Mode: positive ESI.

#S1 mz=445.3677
123.0771; 1081
151.0739; 1537 = C9H11O2+
169.0851; 1948 = C9H13O3+
191.1788; 1294 = C14H23+
287.2006; 1693 = C19H27O2+
409.3513; 1948
427.3578; 7681 = C29H47O2+
428.3575; 1621
443.3356; 8960
445.3680; 10000 = C29H49O3+ precursor
-> Ion formula probably C29H49O3+. Retention 5.6 min.
Structure candidates for C29H48O3 [M+H]+, most likely first: CCC(CCC(C)C1CCC2C1(C)CCC1C23C=CC2(CC(O)CCC12C)OO3)C(C)C: 0.09; CC(=O)CC(C)CCCC(C)C1CCC2C3CC4OC45CC(O)CCC5(C)C3CCC12C: 0.05; none of these: 0.86

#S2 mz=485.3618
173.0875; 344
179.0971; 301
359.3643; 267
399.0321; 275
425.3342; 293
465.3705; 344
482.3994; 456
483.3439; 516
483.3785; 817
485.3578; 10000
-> Ion formula probably C29H50NaO4+. Another ion of the same compound would help confirm this. Retention 5.6 min.

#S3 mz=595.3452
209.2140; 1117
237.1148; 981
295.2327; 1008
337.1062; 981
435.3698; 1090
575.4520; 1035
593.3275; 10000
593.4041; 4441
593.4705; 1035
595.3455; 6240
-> Ion formula probably C30H52NaO10+. Another ion of the same compound would help confirm this. Retention 5.6 min.

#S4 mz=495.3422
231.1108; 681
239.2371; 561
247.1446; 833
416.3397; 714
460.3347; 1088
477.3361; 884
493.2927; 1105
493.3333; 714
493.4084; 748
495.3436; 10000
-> Ion formula probably C30H48NaO4+. Another ion of the same compound would help confirm this. Retention 5.6 min.

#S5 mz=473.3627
95.0802; 559
205.1942; 2529 = C15H25+
217.1994; 731
231.2089; 882 = C17H27+
331.2612; 624 = C22H35O2+
409.3459; 566 = C29H45O+
427.3554; 10000 = C29H47O2+
428.3603; 2480
455.3488; 681 = C30H47O3+
471.3389; 896
-> C30H49O4+; most likely C30H48O4 as [M+H]+. No structure assigned. Retention 5.7 min.
Structure candidates for C30H48O4 [M+H]+, most likely first: Wilfolic acid C, CC1C(=O)C(O)CC2C1(C)CCC1C2(C)CCC2(C)C3CC(C)(C(=O)O)CCC3(C)CCC12C: 0.05; C=C(C)C1CCC2(C)C(CCC3C4C(C(C)C)CCC4(C(=O)O)CCC32C)C1(C)CCC(=O)O: 0.03; CC1C(=O)CCC2C3(C)CCC4(C)C5CC(C)(C(=O)O)CCC5(C)CCC4(C)C3CCC12CO: 0.03; CC1C(=O)C(O)CC2C1(C)CCC1C2(C)CCC2(C)C3CC(C)(C)CCC3(C(=O)O)CCC12C: 0.03; none of these: 0.86

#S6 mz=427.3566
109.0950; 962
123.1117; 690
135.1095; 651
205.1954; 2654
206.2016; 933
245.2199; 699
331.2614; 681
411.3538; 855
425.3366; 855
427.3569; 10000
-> Ion formula probably C29H47O2+. Retention 5.7 min.

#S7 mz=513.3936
191.1781; 5928 = C14H23+
203.1786; 10000 = C15H23+
204.1780; 2747
231.2019; 1470
249.1816; 1373 = C16H25O2+
263.2023; 3494
453.3858; 1398
454.3812; 1783
511.4044; 3711
513.3946; 9326 = C33H53O4+ precursor
-> Ion formula probably C33H53O4+. Retention 5.7 min.

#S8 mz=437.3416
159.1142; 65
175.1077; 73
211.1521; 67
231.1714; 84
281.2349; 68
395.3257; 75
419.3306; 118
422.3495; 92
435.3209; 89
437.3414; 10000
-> Ion formula probably C30H45O2+. Retention 5.7 min.

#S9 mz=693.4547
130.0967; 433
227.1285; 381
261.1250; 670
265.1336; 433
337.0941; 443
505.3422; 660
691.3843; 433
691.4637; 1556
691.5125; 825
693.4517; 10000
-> The ion is C37H66NaO10+. Another ion of the same compound would help confirm this. Retention 5.7 min.

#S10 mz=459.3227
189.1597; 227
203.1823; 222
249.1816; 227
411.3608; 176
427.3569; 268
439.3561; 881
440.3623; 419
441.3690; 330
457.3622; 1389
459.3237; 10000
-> Ion formula probably C30H44NaO2+. Another ion of the same compound would help confirm this. Retention 5.7 min.

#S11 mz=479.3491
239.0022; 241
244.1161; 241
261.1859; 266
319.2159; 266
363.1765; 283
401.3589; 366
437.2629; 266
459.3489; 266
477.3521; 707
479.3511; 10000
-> The ion is C30H48NaO3+. Another ion of the same compound would help confirm this. Retention 5.8 min.

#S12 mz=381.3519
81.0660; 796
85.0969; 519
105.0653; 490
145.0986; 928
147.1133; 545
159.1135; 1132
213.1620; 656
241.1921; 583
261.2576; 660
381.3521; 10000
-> The ion is C28H45+. Retention 5.8 min.

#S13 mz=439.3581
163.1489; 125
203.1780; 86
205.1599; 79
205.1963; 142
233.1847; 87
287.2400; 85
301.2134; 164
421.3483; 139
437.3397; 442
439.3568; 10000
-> Ion formula probably C30H47O2+. Retention 5.8 min.

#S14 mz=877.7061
277.0851; 631 = C18H13O3+
287.2368; 524 = C20H31O+
337.1065; 595
439.3567; 10000 = C30H47O2+
440.3582; 3870
441.3728; 643 = C30H49O2+
795.5327; 583
873.6626; 798
874.6536; 941
875.5651; 667
-> Ion formula probably C60H93O4+. Another ion of the same compound would help confirm this. Retention 5.9 min.

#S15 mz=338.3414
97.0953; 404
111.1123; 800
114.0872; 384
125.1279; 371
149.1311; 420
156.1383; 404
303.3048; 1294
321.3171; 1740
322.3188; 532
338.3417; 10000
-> Tentatively the lipid FA 22:1 amide (C22H43NO, [M+H]+). Retention 5.9 min.

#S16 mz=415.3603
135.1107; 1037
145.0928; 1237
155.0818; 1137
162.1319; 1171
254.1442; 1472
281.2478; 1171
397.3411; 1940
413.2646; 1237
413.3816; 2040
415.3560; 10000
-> Ion formula probably C28H47O2+. This scan alone may not settle the call. Some main peaks are unassigned, so the spectrum may be mixed. Retention 6.0 min.

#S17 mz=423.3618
175.1471; 1251 = C13H19+
191.1776; 1318 = C14H23+
205.1569; 916 = C14H21O+
205.1947; 1294 = C15H25+
217.1914; 1318
219.1723; 2163 = C15H23O+
327.2689; 5483 = C23H35O+
328.2702; 1133
339.2664; 1725 = C24H35O+
423.3618; 10000 = C30H47O+ precursor
-> C30H47O+; most likely C30H46O as [M+H]+. No structure assigned. Retention 6.0 min.

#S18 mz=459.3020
167.1455; 1069
231.2134; 1151
291.1122; 6055 = C18H15N2O2+
292.1142; 1260
347.1758; 10000 = C22H23N2O2+
348.1738; 3206
403.2399; 6851 = C26H31N2O2+
404.2448; 3152
457.3651; 1753
459.2953; 4219 = C30H39N2O2+ precursor
-> Ion formula probably C30H39N2O2+. This scan alone may not settle the call. Retention 6.0 min.

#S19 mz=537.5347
281.2959; 4199 = C18H37N2+
282.2796; 8755 = C18H36NO+
283.2846; 2004
299.3044; 5659 = C18H39N2O+
300.3152; 1139
489.7946; 807
534.4244; 830
535.2880; 795
535.3928; 593
537.5363; 10000 = C34H69N2O2+ precursor
-> [M+H]+ of C34H68N2O2; a weak lead is N-[2-(hexadecanoylamino)ethyl]hexadecanamide, CCCCCCCCCCCCCCCC(=O)NCCNC(=O)CCCCCCCCCCCCCCC or something close to it. Class: Fatty Acyls. Retention 6.0 min.
Structure candidates for C34H68N2O2 [M+H]+, most likely first: N-[2-(hexadecanoylamino)ethyl]hexadecanamide, CCCCCCCCCCCCCCCC(=O)NCCNC(=O)CCCCCCCCCCCCCCC: 0.67; none of these: 0.33

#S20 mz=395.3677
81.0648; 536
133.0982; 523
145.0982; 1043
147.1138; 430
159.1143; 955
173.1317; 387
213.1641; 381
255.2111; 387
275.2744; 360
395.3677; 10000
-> Ion formula probably C29H47+. This scan alone may not settle the call. Retention 6.0 min.

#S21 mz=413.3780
159.1130; 3877
161.0881; 797
187.1454; 770 = C14H19+
199.1500; 1031
213.1627; 1527 = C16H21+
255.2099; 836 = C19H27+
395.3694; 7505 = C29H47+
396.3679; 1227
411.3648; 3420
413.3790; 10000 = C29H49O+ precursor
-> Ion formula probably C29H49O+. Retention 6.0 min.
Structure candidates for C29H48O [M+H]+, most likely first: CC(C)CCCC(C)C1CCC2(C)C3=CC(=O)C4CC(C)CCC4(C)C3CCC12C: 0.14; CC(C)C(C)CCC(C)C1CCC2C3=CC=C4C(C)C(O)CCC4(C)C3CCC21C: 0.06; CCC(CCC(C)C1CCC2C3C=CC4(O)CC=CCC4(C)C3CCC12C)C(C)C: 0.05; none of these: 0.75

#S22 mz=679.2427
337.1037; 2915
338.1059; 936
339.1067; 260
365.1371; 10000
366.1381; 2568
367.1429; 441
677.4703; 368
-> Ranked ion formulas (unconfirmed): C29H43O18+, score 0.34. Retention 6.0 min.

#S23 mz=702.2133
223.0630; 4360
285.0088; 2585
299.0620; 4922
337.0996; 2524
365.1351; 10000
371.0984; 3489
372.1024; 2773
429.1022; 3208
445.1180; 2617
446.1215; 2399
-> Reads as siloxane background ion. This scan alone may not settle the call. Retention 6.1 min.

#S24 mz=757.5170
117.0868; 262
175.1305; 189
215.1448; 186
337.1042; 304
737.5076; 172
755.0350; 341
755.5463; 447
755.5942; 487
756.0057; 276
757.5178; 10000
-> Mass differences fit HF to 737.5076. Retention 6.1 min.

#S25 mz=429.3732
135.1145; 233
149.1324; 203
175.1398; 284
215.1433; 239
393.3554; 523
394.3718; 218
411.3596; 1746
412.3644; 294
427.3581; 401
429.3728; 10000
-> The ion is C29H49O2+. Retention 6.1 min.

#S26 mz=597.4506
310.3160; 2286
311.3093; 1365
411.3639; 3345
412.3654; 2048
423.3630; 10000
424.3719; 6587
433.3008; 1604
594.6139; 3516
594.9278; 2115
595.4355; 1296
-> The ion is C38H61O5+. This scan alone may not settle the call. Retention 6.1 min.

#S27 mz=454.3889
81.0632; 939
154.1248; 1040
155.1023; 1040
217.0780; 939
239.1813; 973
418.3627; 1040 = C27H48NO2+
436.3748; 10000 = C27H50NO3+
437.3842; 1443
451.3608; 1141
454.3899; 3120 = C27H52NO4+ precursor
-> Ion formula probably C27H52NO4+. Retention 6.1 min.

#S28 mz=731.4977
99.0756; 4758
108.0819; 6182
115.0711; 4595
117.0855; 7700
137.1028; 6084
157.1202; 4661 = C9H17O2+
175.1320; 9644 = C9H19O3+
204.1519; 3850
233.1746; 10000 = C12H25O4+
729.5468; 3755
-> Ion formula probably C41H73NaO7P+. Another ion of the same compound would help confirm this. Retention 6.1 min.

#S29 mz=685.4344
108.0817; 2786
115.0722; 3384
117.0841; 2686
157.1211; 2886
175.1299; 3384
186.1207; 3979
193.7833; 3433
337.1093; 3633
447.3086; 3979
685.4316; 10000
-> The ion is C42H63NaO4P+. Another ion of the same compound would help confirm this. Retention 6.3 min.

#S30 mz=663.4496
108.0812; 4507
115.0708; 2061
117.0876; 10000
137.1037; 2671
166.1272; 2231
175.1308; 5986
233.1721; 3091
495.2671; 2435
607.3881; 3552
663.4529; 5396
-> The ion is C42H64O4P+. This scan alone may not settle the call. Some main peaks are unassigned, so the spectrum may be mixed. Retention 6.3 min.

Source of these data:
MS platform: maXis
Run type: blank
Dataset: DrugMetabolism
Keywords: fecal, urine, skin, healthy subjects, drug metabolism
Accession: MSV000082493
